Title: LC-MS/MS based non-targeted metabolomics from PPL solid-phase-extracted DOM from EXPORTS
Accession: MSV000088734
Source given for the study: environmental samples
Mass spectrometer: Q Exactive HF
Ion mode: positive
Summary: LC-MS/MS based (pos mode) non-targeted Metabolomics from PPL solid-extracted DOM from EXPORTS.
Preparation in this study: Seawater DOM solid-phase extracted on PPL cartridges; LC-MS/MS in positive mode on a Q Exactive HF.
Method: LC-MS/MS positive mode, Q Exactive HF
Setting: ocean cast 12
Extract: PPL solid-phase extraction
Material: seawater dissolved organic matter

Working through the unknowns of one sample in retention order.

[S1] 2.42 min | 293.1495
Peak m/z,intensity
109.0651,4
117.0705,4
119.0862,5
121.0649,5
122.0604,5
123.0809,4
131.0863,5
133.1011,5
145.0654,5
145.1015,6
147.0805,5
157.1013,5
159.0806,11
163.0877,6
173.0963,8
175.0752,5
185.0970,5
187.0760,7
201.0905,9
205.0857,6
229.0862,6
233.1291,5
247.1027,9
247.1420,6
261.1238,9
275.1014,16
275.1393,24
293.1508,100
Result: Ion formula probably C15H21N2O4+.
Peak assignments: 293.1508 precursor; 275.1393 C15H19N2O3+ (H2O lost); 261.1238 C14H17N2O3+ (CH4O lost); 233.1291 C13H17N2O2+ (C2H4O2 lost); 229.0862 C14H13O3+ (CH8N2O lost); 205.0857 C12H13O3+ (C3H8N2O lost); 187.0760 C12H11O2+; 185.0970 C13H13O+; 175.0752 C11H11O2+; 173.0963 C12H13O+; 163.0877 C9H11N2O+; 159.0806 C11H11O+; 157.1013 C12H13+; 147.0805 C10H11O+; 145.1015 C11H13+; 145.0654 C10H9O+; 133.1011 C10H13+; 131.0863 C10H11+; 123.0809 C8H11O+; 122.0604 C7H8NO+; 121.0649 C8H9O+; 119.0862 C9H11+; 117.0705 C9H9+; 109.0651 C7H9O+

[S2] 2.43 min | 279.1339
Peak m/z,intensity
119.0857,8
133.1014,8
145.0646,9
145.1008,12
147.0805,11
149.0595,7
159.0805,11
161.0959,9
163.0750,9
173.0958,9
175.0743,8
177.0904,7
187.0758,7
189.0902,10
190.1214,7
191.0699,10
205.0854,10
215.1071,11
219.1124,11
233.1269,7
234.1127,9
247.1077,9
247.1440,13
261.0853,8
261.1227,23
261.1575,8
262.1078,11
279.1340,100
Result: Ion formula probably C14H19N2O4+. This scan alone may not settle the call.
Peak assignments: 279.1340 precursor; 262.1078 C14H16NO4+ (NH3 lost); 247.1077 C13H15N2O3+ (CH4O lost); 234.1127 C13H16NO3+ (CH3NO lost); 191.0699 C11H11O3+ (C3H8N2O lost); 187.0758 C12H11O2+ (C2H8N2O2 lost); 173.0958 C12H13O+; 163.0750 C10H11O2+; 161.0959 C11H13O+; 159.0805 C11H11O+; 149.0595 C9H9O2+; 147.0805 C10H11O+; 145.1008 C11H13+; 145.0646 C10H9O+; 133.1014 C10H13+; 119.0857 C9H11+

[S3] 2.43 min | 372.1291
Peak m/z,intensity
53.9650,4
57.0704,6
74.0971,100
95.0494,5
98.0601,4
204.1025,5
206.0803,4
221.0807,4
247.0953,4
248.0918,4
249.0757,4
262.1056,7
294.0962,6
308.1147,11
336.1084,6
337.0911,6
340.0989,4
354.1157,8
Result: Likely formula C16H21NO9 ([M+H]+, ion C16H22NO9+). This scan alone may not settle the call.
Peak assignments: 336.1084 C16H18NO7+ (2 H2O lost); 308.1147 C15H18NO6+ (CH2O2 + H2O lost); 204.1025 C12H14NO2+; 95.0494 C6H7O+; 74.0971 C4H12N+; 57.0704 C4H9+

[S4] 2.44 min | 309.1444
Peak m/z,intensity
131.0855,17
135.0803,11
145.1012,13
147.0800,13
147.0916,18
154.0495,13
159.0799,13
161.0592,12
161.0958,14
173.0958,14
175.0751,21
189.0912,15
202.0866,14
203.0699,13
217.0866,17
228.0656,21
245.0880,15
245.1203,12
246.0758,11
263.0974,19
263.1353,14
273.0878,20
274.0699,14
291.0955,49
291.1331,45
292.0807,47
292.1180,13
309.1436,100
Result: Precursor loses NH3 to 292.1180, C6H10O5 to 147.0916. Low-mass fragments fit 145.1012 C11H13+, 131.0855 C10H11+.

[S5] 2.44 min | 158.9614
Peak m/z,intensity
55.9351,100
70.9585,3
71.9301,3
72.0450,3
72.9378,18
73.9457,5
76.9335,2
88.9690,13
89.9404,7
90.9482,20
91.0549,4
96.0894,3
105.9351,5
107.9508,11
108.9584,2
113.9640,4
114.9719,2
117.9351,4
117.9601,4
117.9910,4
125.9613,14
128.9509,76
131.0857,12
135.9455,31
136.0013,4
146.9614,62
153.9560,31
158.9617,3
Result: Likely inorganic or metal-containing ion.

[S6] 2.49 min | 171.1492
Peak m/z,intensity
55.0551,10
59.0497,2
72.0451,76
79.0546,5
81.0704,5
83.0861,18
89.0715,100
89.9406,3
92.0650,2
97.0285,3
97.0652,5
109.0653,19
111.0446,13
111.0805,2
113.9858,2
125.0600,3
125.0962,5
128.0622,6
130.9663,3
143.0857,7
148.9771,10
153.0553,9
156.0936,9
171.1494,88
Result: [M+H]+ of C9H18N2O; best candidate, uncertain: 3-Cyclohexyl-1,1-dimethylurea, CN(C)C(=O)NC1CCCCC1.
Chance of each structure for C9H18N2O [M+H]+: 3-Cyclohexyl-1,1-dimethylurea, CN(C)C(=O)NC1CCCCC1 (0.63); not listed (0.37)
Peak assignments: 171.1494 precursor; 125.0962 C8H13O+ (CH6N2 lost); 97.0652 C6H9O+ (C3H10N2 lost); 89.0715 C3H9N2O+ (C6H10 lost); 83.0861 C6H11+ (C3H8N2O lost); 81.0704 C6H9+ (C3H10N2O lost); 79.0546 C6H7+ (C3H12N2O lost); 72.0451 C3H6NO+ (C6H13N lost); 55.0551 C4H7+

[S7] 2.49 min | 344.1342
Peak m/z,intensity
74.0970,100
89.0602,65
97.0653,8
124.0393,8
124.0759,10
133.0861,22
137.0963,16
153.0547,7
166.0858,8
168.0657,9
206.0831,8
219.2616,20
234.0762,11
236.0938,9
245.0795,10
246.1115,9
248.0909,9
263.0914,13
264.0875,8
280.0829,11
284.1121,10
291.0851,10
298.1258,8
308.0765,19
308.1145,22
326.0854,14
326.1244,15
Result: Ion formula probably C15H22NO8+.
Peak assignments: 326.1244 C15H20NO7+ (H2O lost); 308.1145 C15H18NO6+ (2 H2O lost); 280.0829 C13H14NO6+ (C2H8O2 lost); 264.0875 C13H14NO5+ (C2H8O3 lost); 263.0914 C14H15O5+ (CH7NO3 lost); 234.0762 C12H12NO4+; 168.0657 C8H10NO3+; 166.0858 C9H12NO2+; 153.0547 C8H9O3+; 137.0963 C9H13O+; 133.0861 C6H13O3+; 124.0759 C7H10NO+; 124.0393 C6H6NO2+; 97.0653 C6H9O+; 89.0602 C4H9O2+; 74.0970 C4H12N+

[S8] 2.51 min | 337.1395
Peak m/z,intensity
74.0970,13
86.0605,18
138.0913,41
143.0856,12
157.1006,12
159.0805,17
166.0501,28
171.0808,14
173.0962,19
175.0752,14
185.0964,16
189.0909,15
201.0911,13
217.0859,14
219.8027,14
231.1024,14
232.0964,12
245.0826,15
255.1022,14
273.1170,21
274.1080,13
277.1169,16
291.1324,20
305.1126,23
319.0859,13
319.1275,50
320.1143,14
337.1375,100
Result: Precursor loses NH3 to 320.1143. Low-mass fragments fit 173.0962 C12H13O+, 166.0501 C8H8NO3+, 159.0805 C11H11O+, 143.0856 C11H11+, 138.0913 C8H12NO+, 86.0605 C4H8NO+, 74.0970 C4H12N+.

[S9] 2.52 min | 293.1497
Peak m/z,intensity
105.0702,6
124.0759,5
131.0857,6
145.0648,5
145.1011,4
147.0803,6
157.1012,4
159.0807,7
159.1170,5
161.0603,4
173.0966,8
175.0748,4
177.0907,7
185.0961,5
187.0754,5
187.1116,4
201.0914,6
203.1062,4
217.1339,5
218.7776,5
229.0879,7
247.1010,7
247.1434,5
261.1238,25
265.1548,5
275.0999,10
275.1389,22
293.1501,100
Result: Ion formula probably C15H21N2O4+.
Chance of each structure for C15H20N2O4 [M+H]+: Epiderstatin, CC1CC(C)C(O)=NC1=CC(=O)CC1CC(=O)N=C(O)C1 (0.15); Bripiodionen, CC(C)C1OC(=C2C(=O)C(CC(N)=O)N=C2O)C=CC1C (0.07); not listed (0.78)
Peak assignments: 293.1501 precursor; 275.1389 C15H19N2O3+ (H2O lost); 265.1548 C14H21N2O3+ (CO lost); 261.1238 C14H17N2O3+ (CH4O lost); 217.1339 C13H17N2O+ (C2H4O3 lost); 201.0914 C13H13O2+ (C2H8N2O2 lost); 187.1116 C13H15O+; 187.0754 C12H11O2+; 185.0961 C13H13O+; 177.0907 C11H13O2+; 173.0966 C12H13O+; 161.0603 C10H9O2+; 159.1170 C12H15+; 159.0807 C11H11O+; 157.1012 C12H13+; 147.0803 C10H11O+; 145.1011 C11H13+; 145.0648 C10H9O+; 131.0857 C10H11+; 124.0759 C7H10NO+; 105.0702 C8H9+

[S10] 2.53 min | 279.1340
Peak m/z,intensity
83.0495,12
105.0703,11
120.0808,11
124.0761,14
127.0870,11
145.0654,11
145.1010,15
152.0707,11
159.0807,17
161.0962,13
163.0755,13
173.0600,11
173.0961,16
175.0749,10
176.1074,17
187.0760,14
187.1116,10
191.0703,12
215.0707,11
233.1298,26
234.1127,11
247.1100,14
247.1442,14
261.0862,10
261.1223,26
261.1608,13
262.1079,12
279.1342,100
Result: Ion formula probably C14H19N2O4+.
Peak assignments: 279.1342 precursor; 262.1079 C14H16NO4+ (NH3 lost); 234.1127 C13H16NO3+ (CH3NO lost); 233.1298 C13H17N2O2+ (CH2O2 lost); 215.0707 C13H11O3+ (CH8N2O lost); 191.0703 C11H11O3+ (C3H8N2O lost); 187.1116 C13H15O+ (CH4N2O3 lost); 187.0760 C12H11O2+ (C2H8N2O2 lost); 176.1074 C11H14NO+; 175.0749 C11H11O2+; 173.0961 C12H13O+; 173.0600 C11H9O2+; 163.0755 C10H11O2+; 161.0962 C11H13O+; 159.0807 C11H11O+; 152.0707 C8H10NO2+; 145.1010 C11H13+; 145.0654 C10H9O+; 127.0870 C6H11N2O+; 124.0761 C7H10NO+; 120.0808 C8H10N+; 105.0703 C8H9+; 83.0495 C5H7O+

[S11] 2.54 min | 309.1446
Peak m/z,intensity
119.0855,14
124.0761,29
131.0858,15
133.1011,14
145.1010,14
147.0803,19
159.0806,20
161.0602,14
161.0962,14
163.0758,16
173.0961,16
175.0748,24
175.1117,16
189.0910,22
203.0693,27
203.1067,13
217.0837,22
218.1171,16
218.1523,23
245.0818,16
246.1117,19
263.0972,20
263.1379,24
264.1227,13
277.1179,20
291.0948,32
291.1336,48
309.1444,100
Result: Ion formula probably C15H21N2O5+.
Peak assignments: 309.1444 precursor; 245.0818 C14H13O4+ (CH8N2O lost); 203.1067 C13H15O2+; 189.0910 C12H13O2+; 175.1117 C12H15O+; 173.0961 C12H13O+; 163.0758 C10H11O2+; 161.0962 C11H13O+; 161.0602 C10H9O2+; 159.0806 C11H11O+; 147.0803 C10H11O+; 145.1010 C11H13+; 133.1011 C10H13+; 131.0858 C10H11+; 124.0761 C7H10NO+; 119.0855 C9H11+

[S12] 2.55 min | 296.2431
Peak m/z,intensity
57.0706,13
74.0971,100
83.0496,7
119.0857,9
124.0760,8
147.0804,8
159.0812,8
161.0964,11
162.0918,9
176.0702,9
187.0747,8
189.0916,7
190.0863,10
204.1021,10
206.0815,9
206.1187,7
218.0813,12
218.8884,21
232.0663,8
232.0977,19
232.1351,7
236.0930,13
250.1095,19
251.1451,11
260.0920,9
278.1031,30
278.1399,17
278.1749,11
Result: Low-mass fragments fit 83.0496 C5H7O+, 74.0971 C4H12N+.

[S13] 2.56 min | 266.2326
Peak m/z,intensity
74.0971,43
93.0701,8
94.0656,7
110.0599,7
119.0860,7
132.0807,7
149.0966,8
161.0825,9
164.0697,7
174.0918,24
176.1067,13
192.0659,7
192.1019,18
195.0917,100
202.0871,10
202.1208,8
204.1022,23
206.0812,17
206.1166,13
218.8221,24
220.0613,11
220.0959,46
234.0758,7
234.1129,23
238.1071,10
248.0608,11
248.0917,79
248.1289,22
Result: Ion formula probably C13H32NO4+. This spectrum alone may not be enough to confirm it. Some main peaks are unassigned, so the spectrum may be mixed.

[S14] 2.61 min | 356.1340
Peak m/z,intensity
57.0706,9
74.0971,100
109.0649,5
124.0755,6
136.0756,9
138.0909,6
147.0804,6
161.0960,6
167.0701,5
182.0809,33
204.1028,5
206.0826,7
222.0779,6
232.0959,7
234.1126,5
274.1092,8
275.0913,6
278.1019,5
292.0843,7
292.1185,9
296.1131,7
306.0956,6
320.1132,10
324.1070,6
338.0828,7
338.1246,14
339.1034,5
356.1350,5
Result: Likely formula C16H21NO8 ([M+H]+, ion C16H22NO8+). This scan alone may not settle the call.
Peak assignments: 356.1350 precursor; 338.1246 C16H20NO7+ (H2O lost); 320.1132 C16H18NO6+ (2 H2O lost); 296.1131 C14H18NO6+ (C2H4O2 lost); 292.1185 C15H18NO5+ (CH2O2 + H2O lost); 275.0913 C15H15O5+ (CH7NO3 lost); 234.1126 C13H16NO3+; 206.0826 C11H12NO3+; 204.1028 C12H14NO2+; 182.0809 C9H12NO3+; 167.0701 C9H11O3+; 161.0960 C11H13O+; 147.0804 C10H11O+; 138.0909 C8H12NO+; 136.0756 C8H10NO+; 124.0755 C7H10NO+; 109.0649 C7H9O+; 74.0971 C4H12N+; 57.0706 C4H9+

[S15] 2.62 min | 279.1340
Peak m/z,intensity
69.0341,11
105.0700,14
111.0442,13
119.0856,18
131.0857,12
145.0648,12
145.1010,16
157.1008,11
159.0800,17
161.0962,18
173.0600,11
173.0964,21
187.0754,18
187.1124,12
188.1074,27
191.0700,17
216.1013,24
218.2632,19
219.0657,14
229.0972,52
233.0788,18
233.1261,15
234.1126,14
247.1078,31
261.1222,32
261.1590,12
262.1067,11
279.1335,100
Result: Ion formula probably C14H19N2O4+.
Peak assignments: 279.1335 precursor; 247.1078 C13H15N2O3+ (CH4O lost); 234.1126 C13H16NO3+ (CH3NO lost); 229.0972 C13H13N2O2+ (CH6O2 lost); 219.0657 C12H11O4+ (C2H8N2 lost); 191.0700 C11H11O3+ (C3H8N2O lost); 188.1074 C12H14NO+ (C2H5NO3 lost); 187.1124 C13H15O+ (CH4N2O3 lost); 187.0754 C12H11O2+ (C2H8N2O2 lost); 173.0964 C12H13O+; 173.0600 C11H9O2+; 161.0962 C11H13O+; 159.0800 C11H11O+; 157.1008 C12H13+; 145.1010 C11H13+; 145.0648 C10H9O+; 131.0857 C10H11+; 119.0856 C9H11+; 111.0442 C6H7O2+; 105.0700 C8H9+; 69.0341 C4H5O+

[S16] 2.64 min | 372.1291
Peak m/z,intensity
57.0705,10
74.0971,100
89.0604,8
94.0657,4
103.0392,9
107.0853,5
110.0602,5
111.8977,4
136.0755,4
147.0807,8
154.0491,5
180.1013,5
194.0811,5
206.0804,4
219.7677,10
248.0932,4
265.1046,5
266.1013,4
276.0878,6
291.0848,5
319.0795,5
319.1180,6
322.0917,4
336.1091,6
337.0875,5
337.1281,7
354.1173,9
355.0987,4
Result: Ion formula probably C16H22NO9+.
Peak assignments: 336.1091 C16H18NO7+ (2 H2O lost); 276.0878 C14H14NO5+ (C2H8O4 lost); 248.0932 C13H14NO4+; 194.0811 C10H12NO3+; 147.0807 C10H11O+; 136.0755 C8H10NO+; 110.0602 C6H8NO+; 107.0853 C8H11+; 103.0392 C4H7O3+; 94.0657 C6H8N+; 89.0604 C4H9O2+; 74.0971 C4H12N+; 57.0705 C4H9+

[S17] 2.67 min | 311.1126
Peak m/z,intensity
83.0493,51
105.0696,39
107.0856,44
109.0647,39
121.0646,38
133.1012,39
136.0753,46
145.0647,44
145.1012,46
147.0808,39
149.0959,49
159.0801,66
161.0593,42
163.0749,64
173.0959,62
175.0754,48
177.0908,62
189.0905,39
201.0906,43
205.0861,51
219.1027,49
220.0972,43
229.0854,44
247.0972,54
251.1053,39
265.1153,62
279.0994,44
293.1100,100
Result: Likely formula C15H18O7 ([M+H]+, ion C15H19O7+).
Chance of each structure for C15H18O7 [M+H]+: CC1C(O)C=C2C13CC(OC(=O)C3O)C1(O)C(=O)OCC21C (0.20); CC1C2CC3(C(C)C(=O)CC3(O)C13COC3=O)C(O)C(=O)O2 (0.03); not listed (0.77)
Peak assignments: 247.0972 C14H15O4+ (CH2O2 + H2O lost); 219.1027 C13H15O3+ (C2H4O4 lost); 205.0861 C12H13O3+; 177.0908 C11H13O2+; 175.0754 C11H11O2+; 173.0959 C12H13O+; 163.0749 C10H11O2+; 161.0593 C10H9O2+; 159.0801 C11H11O+; 149.0959 C10H13O+; 147.0808 C10H11O+; 145.1012 C11H13+; 145.0647 C10H9O+; 133.1012 C10H13+; 121.0646 C8H9O+; 109.0647 C7H9O+; 107.0856 C8H11+; 105.0696 C8H9+; 83.0493 C5H7O+

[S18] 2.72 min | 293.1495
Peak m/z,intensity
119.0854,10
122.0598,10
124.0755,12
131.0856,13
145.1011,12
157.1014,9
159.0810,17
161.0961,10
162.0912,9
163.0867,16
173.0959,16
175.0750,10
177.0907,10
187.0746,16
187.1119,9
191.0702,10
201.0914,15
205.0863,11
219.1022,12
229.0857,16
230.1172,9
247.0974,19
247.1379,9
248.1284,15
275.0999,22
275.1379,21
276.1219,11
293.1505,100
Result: Ion formula probably C15H21N2O4+.
Peak assignments: 293.1505 precursor; 248.1284 C14H18NO3+ (CH3NO lost); 247.0974 C14H15O4+ (CH6N2 lost); 229.0857 C14H13O3+ (CH8N2O lost); 219.1022 C13H15O3+ (C2H6N2O lost); 205.0863 C12H13O3+ (C3H8N2O lost); 201.0914 C13H13O2+ (C2H8N2O2 lost); 191.0702 C11H11O3+; 187.1119 C13H15O+; 177.0907 C11H13O2+; 175.0750 C11H11O2+; 173.0959 C12H13O+; 163.0867 C9H11N2O+; 162.0912 C10H12NO+; 161.0961 C11H13O+; 159.0810 C11H11O+; 157.1014 C12H13+; 145.1011 C11H13+; 131.0856 C10H11+; 124.0755 C7H10NO+; 122.0598 C7H8NO+; 119.0854 C9H11+

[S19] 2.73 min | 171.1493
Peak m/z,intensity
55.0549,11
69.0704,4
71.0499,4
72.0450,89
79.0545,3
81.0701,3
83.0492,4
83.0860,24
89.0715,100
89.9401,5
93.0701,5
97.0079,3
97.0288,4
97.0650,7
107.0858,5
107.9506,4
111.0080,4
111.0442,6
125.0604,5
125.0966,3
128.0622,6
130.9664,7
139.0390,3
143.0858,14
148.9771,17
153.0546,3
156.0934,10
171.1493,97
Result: [M+H]+ of C9H18N2O; best candidate, uncertain: 3-Cyclohexyl-1,1-dimethylurea, CN(C)C(=O)NC1CCCCC1.
Chance of each structure for C9H18N2O [M+H]+: 3-Cyclohexyl-1,1-dimethylurea, CN(C)C(=O)NC1CCCCC1 (0.54); not listed (0.46)
Peak assignments: 171.1493 precursor; 107.0858 C8H11+ (CH8N2O lost); 97.0650 C6H9O+ (C3H10N2 lost); 93.0701 C7H9+ (C2H10N2O lost); 89.0715 C3H9N2O+ (C6H10 lost); 83.0860 C6H11+ (C3H8N2O lost); 72.0450 C3H6NO+ (C6H13N lost); 71.0499 C4H7O+; 55.0549 C4H7+
